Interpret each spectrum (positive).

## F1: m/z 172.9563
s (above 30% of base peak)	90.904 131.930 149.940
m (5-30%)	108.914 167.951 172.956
Reads as inorganic or metal-containing ion. Estimated probability 0.80. Retention 469 s.

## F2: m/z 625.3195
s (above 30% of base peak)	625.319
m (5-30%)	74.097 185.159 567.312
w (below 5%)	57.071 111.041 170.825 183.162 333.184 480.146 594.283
The ion is C30H50NaO12+. This ion alone may not settle the call. Retention 472 s.

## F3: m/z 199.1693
s (above 30% of base peak)	74.097 81.070 [C6H9+] 100.076
m (5-30%)	55.055 [C4H7+] 67.055 [C5H7+] 69.071 [C5H9+] 71.050 [C4H7O+] 72.045 83.086 [C6H11+] 93.070 [C7H9+] 95.086 [C7H11+] 99.081 [C6H11O+] 107.086 [C8H11+ loss of C4H12O2] 121.101 [C9H13+ loss of C3H10O2] 123.117 [C9H15+ loss of C3H8O2] 128.951 146.962 163.148 [C12H19+ loss of 2 H2O] 171.117 199.169 [C12H23O2+ precursor]
w (below 5%)	55.935 79.055 [C6H7+] 85.065 [C5H9O+] 109.101 [C8H13+ loss of C4H10O2] 125.003 135.946 143.086 157.101
The ion is C12H23O2+. Estimated probability 1.00. Retention 477 s.

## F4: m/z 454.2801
s (above 30% of base peak)	74.097 [C4H12N+]
m (5-30%)	57.070 [C4H9+]
w (below 5%)	52.064 70.924 303.331 410.936
Tentative composition C24H40NO7+. This scan alone may not settle the call. Estimated probability 0.70. Retention 483 s.

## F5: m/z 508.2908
s (above 30% of base peak)	74.097 [C4H12N+]
m (5-30%)	57.070 [C4H9+] 218.938
w (below 5%)	207.253 282.068 307.893
Tentative composition C27H42NO8+. Estimated probability 0.66. Retention 469 s.
Ranked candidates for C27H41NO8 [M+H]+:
CCCCCC(=O)OC(Cc1ccc(OC(=O)C(C)C)c(OC(=O)C(C)C)c1)(NC(C)CC)C(=O)O (0.08)
CCCC(=O)OC(Cc1ccc(OC(=O)C(C)CC)c(OC(=O)C(C)CC)c1)(NC(C)CC)C(=O)O (0.04)
CCC(C)NC(Cc1ccc(OC(=O)C(C)C)c(OC(=O)C(C)C)c1)(OC(=O)CC(C)(C)C)C(=O)O (0.03)
none of these (0.85)

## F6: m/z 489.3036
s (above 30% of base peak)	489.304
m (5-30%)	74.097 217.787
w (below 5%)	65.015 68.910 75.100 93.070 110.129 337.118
Low-mass fragments fit 93.070 C7H9+, 74.097 C4H12N+. Retention 475 s.

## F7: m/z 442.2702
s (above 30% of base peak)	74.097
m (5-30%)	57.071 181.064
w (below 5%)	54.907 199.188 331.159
Tentative formulas, best first: C25H36N3O4+ (61% of fragment height). Low-mass fragments fit 74.097 C4H12N+. Retention 477 s.

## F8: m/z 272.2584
s (above 30% of base peak)	58.066 [C3H8N+] 104.071 [C4H10NO2+] 272.258 [C16H34NO2+ precursor]
m (5-30%)	57.071 [C4H9+] 71.086 [C5H11+]
w (below 5%)	68.063 68.066 85.102 [C6H13+] 102.055 217.844
[M+H]+ of C16H33NO2; probably 2-(Dodecyldimethylammonio)acetate, CCCCCCCCCCCC[N+](C)(C)CC(=O)[O-] or a near isomer. Estimated probability 0.82. Retention 485 s.
Ranked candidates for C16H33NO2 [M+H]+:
2-(Dodecyldimethylammonio)acetate, CCCCCCCCCCCC[N+](C)(C)CC(=O)[O-] (0.82)
none of these (0.18)

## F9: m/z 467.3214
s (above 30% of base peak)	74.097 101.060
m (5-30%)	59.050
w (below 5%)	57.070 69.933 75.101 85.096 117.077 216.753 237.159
Low-mass fragments fit 101.060 C5H9O2+, 74.097 C4H12N+. Retention 477 s.

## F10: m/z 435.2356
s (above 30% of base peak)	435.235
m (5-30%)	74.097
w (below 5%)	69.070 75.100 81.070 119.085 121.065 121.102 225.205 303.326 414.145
Low-mass fragments fit 121.102 C9H13+, 121.065 C8H9O+, 81.070 C6H9+, 74.097 C4H12N+, 69.070 C5H9+. Retention 482 s.

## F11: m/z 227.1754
s (above 30% of base peak)	100.112 [C6H14N+]
m (5-30%)	55.055 [C4H7+] 83.086 [C6H11+] 209.165 [C12H21N2O+ loss of H2O] 227.176 [C12H23N2O2+ precursor]
w (below 5%)	57.071 153.092 171.118 183.116 185.097
Likely formula C12H22N2O2 ([M+H]+, ion C12H23N2O2+). Estimated probability 0.82. Retention 479 s.
Ranked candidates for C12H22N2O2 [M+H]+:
1,8-diazacyclotetradecane-2,7-dione, O=C1CCCCC(=O)NCCCCCCN1 (0.37)
none of these (0.63)

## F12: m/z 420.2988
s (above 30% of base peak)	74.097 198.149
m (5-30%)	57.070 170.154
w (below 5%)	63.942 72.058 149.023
Low-mass fragments fit 74.097 C4H12N+, 57.070 C4H9+. Retention 473 s.

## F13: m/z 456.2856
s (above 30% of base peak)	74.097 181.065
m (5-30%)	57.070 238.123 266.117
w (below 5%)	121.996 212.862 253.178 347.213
Low-mass fragments fit 74.097 C4H12N+, 57.070 C4H9+. Retention 470 s.

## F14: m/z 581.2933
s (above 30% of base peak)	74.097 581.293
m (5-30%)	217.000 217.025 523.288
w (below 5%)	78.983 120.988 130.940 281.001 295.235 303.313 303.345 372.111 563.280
The ion is C28H46NaO11+. This ion alone may not settle the call. Retention 470 s.

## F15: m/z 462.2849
s (above 30% of base peak)	74.097 [C4H12N+]
m (5-30%)	57.071 [C4H9+] 218.269
w (below 5%)	52.045 66.881 80.988 93.071 157.186 303.334 388.411
Tentative composition C26H40NO6+. Estimated probability 0.57. Retention 473 s.

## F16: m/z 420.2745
s (above 30% of base peak)	74.097 [C4H12N+]
m (5-30%)	57.071 [C4H9+]
w (below 5%)	71.086 85.101 106.088 149.024 235.943 253.080 303.343 355.250
Tentative composition C24H38NO5+. This ion alone may not settle the call. Estimated probability 0.67. Retention 475 s.

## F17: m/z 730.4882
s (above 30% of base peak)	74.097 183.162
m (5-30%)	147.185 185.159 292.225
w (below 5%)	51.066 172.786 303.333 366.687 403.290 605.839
Tentative formulas, best first: C42H68NO9+ (55% of fragment height). Low-mass fragments fit 74.097 C4H12N+. Retention 473 s.

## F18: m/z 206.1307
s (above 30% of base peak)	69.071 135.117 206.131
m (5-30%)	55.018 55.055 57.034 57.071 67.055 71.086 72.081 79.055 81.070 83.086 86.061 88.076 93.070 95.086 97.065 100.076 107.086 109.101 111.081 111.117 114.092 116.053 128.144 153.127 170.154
Mass differences fit HCl to 170.154. Low-mass fragments fit 170.154 C10H20NO+, 135.117 C10H15+, 128.144 C8H18N+, 114.092 C6H12NO+, 111.117 C8H15+, 111.081 C7H11O+, 109.101 C8H13+, 107.086 C8H11+, 100.076 C5H10NO+, 97.065 C6H9O+, 95.086 C7H11+, 93.070 C7H9+, 88.076 C4H10NO+, 86.061 C4H8NO+, 83.086 C6H11+, 81.070 C6H9+, 79.055 C6H7+, 72.081 C4H10N+, 69.071 C5H9+, 67.055 C5H7+, 57.034 C3H5O+, 55.018 C3H3O+. Retention 473 s.

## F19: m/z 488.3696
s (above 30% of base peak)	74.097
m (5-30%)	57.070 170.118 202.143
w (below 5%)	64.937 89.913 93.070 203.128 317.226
Tentative formulas, best first: C25H50N3O6+ (72% of fragment height). Low-mass fragments fit 170.118 C9H16NO2+, 74.097 C4H12N+, 57.070 C4H9+. Retention 486 s.

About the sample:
Source given for the study: environmental samples
Instrument: Q Exactive
Method: LC-MS/MS positive mode, Q Exactive
Setting: shipboard incubation experiment
Material: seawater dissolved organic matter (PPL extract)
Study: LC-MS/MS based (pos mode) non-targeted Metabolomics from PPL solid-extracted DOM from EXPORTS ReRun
Keywords: dom, EXPORTS, Marine Metabolomics
